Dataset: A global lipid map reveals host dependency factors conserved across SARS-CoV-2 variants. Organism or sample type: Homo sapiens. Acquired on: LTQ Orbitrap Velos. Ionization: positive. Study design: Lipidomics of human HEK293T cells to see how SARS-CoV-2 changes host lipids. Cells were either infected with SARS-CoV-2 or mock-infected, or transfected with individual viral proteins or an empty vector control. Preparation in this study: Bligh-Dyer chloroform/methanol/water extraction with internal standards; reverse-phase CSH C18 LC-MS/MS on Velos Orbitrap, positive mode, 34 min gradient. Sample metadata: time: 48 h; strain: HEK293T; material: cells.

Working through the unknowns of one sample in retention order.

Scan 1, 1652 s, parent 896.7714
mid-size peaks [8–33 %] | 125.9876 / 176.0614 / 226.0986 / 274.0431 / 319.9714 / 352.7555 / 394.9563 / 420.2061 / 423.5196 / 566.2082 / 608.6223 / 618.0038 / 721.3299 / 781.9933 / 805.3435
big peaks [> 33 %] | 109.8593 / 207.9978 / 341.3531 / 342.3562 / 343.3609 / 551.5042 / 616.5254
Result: Ion formula C57H102NO6+; adduct and structure open.

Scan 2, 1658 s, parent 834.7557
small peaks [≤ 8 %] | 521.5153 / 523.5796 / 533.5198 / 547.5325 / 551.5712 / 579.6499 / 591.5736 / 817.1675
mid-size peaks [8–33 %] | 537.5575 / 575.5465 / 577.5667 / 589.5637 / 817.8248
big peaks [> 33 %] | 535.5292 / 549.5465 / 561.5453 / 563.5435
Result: Ion formula C52H100NO6+; adduct and structure open. This scan alone may not settle the call.

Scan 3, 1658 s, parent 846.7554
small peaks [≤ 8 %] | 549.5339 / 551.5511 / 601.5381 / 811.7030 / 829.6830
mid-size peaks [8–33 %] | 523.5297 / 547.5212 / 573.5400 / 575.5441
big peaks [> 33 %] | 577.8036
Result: Best ion formula, uncertain: C53H100NO6+. Much of the strong signal is not assigned to this ion.
